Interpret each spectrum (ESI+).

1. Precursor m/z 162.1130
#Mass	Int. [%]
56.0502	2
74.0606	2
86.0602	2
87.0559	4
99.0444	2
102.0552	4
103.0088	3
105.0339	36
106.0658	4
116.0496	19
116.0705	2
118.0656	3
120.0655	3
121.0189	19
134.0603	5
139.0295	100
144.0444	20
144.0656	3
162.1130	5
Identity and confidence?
Ion formula probably C7H16NO3+. Elutes at 3.5 min.

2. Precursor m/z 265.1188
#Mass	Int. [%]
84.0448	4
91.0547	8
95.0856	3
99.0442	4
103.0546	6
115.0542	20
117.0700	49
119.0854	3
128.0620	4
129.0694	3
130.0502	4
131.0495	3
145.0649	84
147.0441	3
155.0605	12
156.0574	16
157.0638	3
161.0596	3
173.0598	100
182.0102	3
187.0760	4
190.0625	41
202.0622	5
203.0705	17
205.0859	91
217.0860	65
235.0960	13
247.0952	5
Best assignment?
Likely formula C13H16N2O4 ([M+H]+, ion C13H17N2O4+). Elutes at 3.5 min.

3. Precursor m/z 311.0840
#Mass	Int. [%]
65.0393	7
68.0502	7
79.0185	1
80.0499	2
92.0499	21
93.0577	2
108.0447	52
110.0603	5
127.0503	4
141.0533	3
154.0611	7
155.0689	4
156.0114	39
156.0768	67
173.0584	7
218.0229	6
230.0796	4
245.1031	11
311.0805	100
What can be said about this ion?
Likely Sulfadimethoxine, COc1cc(NS(=O)(=O)c2ccc(N)cc2)nc(OC)n1 or a close isomer (C12H14N4O4S, [M+H]+). Elutes at 3.8 min.
Possible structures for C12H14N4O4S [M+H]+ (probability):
- Sulfadimethoxine, COc1cc(NS(=O)(=O)c2ccc(N)cc2)nc(OC)n1 37%
- Sulfadoxine, COc1ncnc(NS(=O)(=O)c2ccc(N)cc2)c1OC 11%
- sulphamoprine, COc1cc(OC)nc(NS(=O)(=O)c2ccc(N)cc2)n1 4%
- none of these 48%

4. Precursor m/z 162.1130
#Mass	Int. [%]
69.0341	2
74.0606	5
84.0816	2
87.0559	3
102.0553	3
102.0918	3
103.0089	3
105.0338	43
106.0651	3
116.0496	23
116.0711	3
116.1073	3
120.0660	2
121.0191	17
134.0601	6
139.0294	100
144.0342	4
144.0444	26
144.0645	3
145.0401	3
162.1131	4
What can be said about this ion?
Ion formula probably C7H16NO3+. The call may need more than this one scan. Elutes at 4.1 min.

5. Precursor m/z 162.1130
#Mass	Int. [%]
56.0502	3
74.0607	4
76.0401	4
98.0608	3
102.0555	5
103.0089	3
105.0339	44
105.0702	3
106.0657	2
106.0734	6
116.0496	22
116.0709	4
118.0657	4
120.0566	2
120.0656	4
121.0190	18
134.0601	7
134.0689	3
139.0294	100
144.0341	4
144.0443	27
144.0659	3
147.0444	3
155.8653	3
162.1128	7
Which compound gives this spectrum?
Ion formula probably C7H16NO3+. Elutes at 4.7 min.

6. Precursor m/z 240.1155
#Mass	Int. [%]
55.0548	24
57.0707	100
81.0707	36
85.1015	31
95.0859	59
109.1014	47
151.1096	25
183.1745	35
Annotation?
Ion formula probably C13H19ClNO+. Elutes at 5.2 min.

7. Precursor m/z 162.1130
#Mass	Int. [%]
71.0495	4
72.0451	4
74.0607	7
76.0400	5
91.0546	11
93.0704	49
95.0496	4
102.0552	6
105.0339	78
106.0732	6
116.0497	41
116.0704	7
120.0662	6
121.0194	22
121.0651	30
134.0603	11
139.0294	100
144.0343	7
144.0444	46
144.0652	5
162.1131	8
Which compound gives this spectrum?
Ion formula probably C7H16NO3+. Elutes at 5.3 min.

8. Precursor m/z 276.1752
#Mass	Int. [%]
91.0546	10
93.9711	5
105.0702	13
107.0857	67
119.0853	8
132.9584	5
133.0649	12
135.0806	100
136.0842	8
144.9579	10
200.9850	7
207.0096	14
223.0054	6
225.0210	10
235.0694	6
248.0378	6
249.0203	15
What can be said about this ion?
Fragments with one fitting formula: 119.0853 C9H11+, 105.0702 C8H9+, 91.0546 C7H7+. Elutes at 5.8 min.

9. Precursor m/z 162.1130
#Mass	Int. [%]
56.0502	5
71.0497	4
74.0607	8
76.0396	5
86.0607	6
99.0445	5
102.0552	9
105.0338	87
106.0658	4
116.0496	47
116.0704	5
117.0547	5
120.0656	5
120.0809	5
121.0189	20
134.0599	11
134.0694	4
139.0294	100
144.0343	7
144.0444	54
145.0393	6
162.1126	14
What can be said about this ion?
Ion formula probably C7H16NO3+. Elutes at 5.9 min.

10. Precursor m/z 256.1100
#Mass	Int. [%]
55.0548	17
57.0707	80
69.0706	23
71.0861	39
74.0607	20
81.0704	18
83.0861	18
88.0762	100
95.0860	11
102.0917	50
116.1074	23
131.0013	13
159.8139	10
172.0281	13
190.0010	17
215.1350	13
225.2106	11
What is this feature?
Ion formula probably C13H19ClNO2+. The call may need more than this one scan. Elutes at 7.9 min.
Possible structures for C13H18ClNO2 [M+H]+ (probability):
- Radafaxine, CC1NC(C)(C)COC1(O)c1cccc(Cl)c1 12%
- hydroxybupropion, CC(NC(C)(C)CO)C(=O)c1cccc(Cl)c1 3%
- none of these 85%

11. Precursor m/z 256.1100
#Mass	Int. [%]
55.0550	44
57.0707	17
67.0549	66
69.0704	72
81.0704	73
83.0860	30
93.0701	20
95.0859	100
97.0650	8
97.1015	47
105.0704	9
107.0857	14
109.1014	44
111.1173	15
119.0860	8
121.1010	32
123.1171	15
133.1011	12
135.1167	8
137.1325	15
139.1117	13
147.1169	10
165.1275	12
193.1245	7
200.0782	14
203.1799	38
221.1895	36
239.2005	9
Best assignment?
Fragments with one fitting formula: 97.1015 C7H13+, 95.0859 C7H11+, 81.0704 C6H9+. Elutes at 8.4 min.

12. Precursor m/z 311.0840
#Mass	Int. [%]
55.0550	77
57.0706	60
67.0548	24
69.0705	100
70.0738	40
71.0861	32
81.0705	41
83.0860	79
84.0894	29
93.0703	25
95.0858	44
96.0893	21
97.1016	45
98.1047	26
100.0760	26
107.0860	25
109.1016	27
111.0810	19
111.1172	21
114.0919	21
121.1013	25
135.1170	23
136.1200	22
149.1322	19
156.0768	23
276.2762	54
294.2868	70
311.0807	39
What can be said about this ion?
Fragments with one fitting formula: 97.1016 C7H13+, 95.0858 C7H11+, 83.0860 C6H11+. Elutes at 8.7 min.

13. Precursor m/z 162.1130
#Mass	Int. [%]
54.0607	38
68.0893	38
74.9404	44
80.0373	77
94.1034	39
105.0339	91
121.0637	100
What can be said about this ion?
Ion formula probably C7H16NO3+. A better scan would help confirm this. Elutes at 10.5 min.

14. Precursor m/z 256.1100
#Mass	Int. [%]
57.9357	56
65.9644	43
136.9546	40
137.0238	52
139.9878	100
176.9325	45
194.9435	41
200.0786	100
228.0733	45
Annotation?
Reads as inorganic or metal-containing ion. A better scan would help confirm this. Elutes at 12.1 min.

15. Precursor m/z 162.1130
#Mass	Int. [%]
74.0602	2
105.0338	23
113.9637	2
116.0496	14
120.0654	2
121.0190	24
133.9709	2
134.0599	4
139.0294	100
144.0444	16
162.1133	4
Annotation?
Ion formula probably C7H16NO3+. Elutes at 12.4 min.

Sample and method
Source given for the study: chemicals
MS platform: Q Exactive Plus
Dose: 10 uM
Treatment: wipe 5 sec, swab rinsed
Material: phenylacetylglutamine swabbed from metal surface
Title: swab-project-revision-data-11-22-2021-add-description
Tags: mass spectrometry, Phenylacetylglutamine
